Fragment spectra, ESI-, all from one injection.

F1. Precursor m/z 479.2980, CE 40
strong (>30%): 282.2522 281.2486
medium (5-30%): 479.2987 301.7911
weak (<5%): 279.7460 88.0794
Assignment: Ion formula C23H45NO7P-; adduct and structure open. What was isolated is the M+1 isotope of that ion. tR 1.7 min.

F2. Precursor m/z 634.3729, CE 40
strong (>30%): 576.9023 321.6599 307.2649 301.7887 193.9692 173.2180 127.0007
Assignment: A weak lead: PC 22:2, C30H56NO8P, [M+HCOO]-. Some main peaks are unassigned, so the spectrum may be mixed. tR 2.1 min.

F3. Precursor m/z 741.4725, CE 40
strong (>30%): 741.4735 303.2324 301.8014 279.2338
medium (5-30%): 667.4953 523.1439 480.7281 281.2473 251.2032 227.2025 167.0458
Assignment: Best ion formula, uncertain: C40H70O10P-. tR 3.8 min.

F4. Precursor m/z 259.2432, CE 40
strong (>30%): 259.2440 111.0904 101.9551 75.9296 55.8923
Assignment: Ion formula C19H31-; adduct and structure open. Possibly formed in the source. Some main peaks are unassigned, so the spectrum may be mixed. tR 2.2 min.

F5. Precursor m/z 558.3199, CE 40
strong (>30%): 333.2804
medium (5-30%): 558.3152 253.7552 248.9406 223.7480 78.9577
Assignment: Formula candidates: C28H49NO8P-, score 0.13. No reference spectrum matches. tR 2.6 min.

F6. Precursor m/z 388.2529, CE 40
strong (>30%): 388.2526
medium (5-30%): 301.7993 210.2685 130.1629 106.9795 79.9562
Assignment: Best ion formula, uncertain: C20H38NO4S-. tR 1.2 min.

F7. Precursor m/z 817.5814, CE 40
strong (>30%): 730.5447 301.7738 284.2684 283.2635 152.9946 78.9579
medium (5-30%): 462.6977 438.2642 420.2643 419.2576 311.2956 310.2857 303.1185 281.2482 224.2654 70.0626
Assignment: Ion formula C44H83NO10P-; adduct and structure open. What was isolated is the M+1 isotope of that ion. tR 6.0 min.

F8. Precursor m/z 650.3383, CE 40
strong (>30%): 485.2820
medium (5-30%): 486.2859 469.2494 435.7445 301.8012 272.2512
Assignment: Formula candidates: C34H52NO9S-, score 0.43. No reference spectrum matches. tR 1.2 min.

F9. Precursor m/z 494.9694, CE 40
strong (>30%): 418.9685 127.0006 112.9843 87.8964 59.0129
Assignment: Reads as inorganic or metal-containing ion. tR 0.5 min.

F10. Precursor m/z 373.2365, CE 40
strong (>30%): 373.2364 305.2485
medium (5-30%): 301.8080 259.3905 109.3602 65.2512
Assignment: Best ion formula, uncertain: C21H34NaO4-. Another ion of the same compound would help confirm this. tR 2.9 min.
Peak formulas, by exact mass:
- 305.2485 = C20H33O2- (CHNaO2 lost)
- 373.2364 = C21H34NaO4- (precursor)

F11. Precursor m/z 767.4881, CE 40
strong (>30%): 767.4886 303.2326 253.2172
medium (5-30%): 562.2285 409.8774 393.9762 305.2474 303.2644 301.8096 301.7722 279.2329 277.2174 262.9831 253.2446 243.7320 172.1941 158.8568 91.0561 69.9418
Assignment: Likely formula C42H73O10P ([M-H]-, ion C42H72O10P-). Class: Glycerophospholipids. A better scan would help confirm this. tR 3.8 min.
Peak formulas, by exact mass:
- 91.0561 = C7H7-
- 253.2172 = C16H29O2-
- 277.2174 = C18H29O2-
- 279.2329 = C18H31O2-
- 303.2326 = C20H31O2-
- 305.2474 = C20H33O2-
- 767.4886 = C42H72O10P- (precursor)

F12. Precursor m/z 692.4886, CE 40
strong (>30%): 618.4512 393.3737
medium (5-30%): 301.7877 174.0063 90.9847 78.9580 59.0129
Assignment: Likely formula C34H68NO7P ([M+CH3COO]-, ion C36H71NO9P-). tR 4.3 min.
Peak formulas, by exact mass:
- 59.0129 = C2H3O2-
- 78.9580 = O3P-
- 393.3737 = C26H49O2-
- 618.4512 = C33H65NO7P- (C3H6O2 lost)

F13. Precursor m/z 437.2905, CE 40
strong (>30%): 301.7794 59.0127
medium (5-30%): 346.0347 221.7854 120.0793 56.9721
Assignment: Best ion formula, uncertain: C23H42NaO6-. Another ion of the same compound would help confirm this. tR 2.2 min.

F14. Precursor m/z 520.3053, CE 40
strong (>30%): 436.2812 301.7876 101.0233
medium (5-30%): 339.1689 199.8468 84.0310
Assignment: Tentatively CCC1C(=O)N(C)c2cnc(Nc3ccc(C(=O)NC4CCN(C)CC4)cc3OC)nc2N1C1CCCC1 (C28H39N7O3, [M-H]-). tR 2.1 min.
Peak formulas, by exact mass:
- 339.1689 = C18H21N5O2-•
Ranked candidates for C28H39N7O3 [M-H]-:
- CCC1C(=O)N(C)c2cnc(Nc3ccc(C(=O)NC4CCN(C)CC4)cc3OC)nc2N1C1CCCC1 0.56
- other 0.44

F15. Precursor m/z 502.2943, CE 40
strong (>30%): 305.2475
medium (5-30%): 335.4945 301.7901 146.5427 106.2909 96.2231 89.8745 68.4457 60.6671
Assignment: Likely formula C25H46NO7P ([M-H]-, ion C25H45NO7P-). Class: Glycerophospholipids. tR 1.5 min.
Peak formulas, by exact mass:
- 305.2475 = C20H33O2- (C5H12NO5P lost)

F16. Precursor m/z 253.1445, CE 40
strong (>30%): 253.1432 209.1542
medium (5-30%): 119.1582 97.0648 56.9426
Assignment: Best ion formula, uncertain: C14H21O4-. The spectrum may be mixed. tR 0.5 min.
Peak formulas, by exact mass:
- 209.1542 = C13H21O2- (CO2 lost)
- 253.1432 = C14H21O4- (precursor)
Ranked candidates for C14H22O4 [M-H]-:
- C=C1C(=O)OC(CCCCCCCC)C1C(=O)O 0.27
- other 0.73

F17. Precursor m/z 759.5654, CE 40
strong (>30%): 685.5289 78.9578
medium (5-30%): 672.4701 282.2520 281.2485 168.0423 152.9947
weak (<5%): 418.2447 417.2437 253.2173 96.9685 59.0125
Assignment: Ion formula C41H80N2O8P-; adduct and structure open. A better scan would help confirm this. The spectrum may be mixed. tR 4.5 min.

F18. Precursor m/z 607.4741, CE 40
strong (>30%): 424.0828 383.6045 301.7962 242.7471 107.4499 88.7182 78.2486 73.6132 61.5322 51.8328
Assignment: Ion formula C40H63O4-; adduct and structure open. Another ion of the same compound would help confirm this. Some main peaks are unassigned, so the spectrum may be mixed. tR 2.2 min.

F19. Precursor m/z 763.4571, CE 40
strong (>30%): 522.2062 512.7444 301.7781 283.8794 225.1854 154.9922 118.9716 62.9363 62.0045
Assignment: Best ion formula, uncertain: C42H68O10P-. tR 3.4 min.

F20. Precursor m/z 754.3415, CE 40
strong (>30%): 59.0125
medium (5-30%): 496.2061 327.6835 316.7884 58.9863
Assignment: Formula candidates: C35H52N3O15-, score 0.09. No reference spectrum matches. tR 5.4 min.

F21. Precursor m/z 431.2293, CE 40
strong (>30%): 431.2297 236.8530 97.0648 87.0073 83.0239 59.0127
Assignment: Best ion formula, uncertain: C21H35O9-. This spectrum alone may not be enough to confirm it. tR 0.5 min.

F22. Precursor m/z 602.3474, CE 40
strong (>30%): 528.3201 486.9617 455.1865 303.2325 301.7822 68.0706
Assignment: A weak lead: LPC 20:4, C28H50NO7P, [M+CH3COO]-. tR 1.2 min.

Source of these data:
Sample origin: Homo sapiens
Instrument: Thermo Q Exactive HF hybrid Orbitrap
Sample: strain: A549; time: 4 days; treatment: mock infection (DMEM only); material: A549 cells
Data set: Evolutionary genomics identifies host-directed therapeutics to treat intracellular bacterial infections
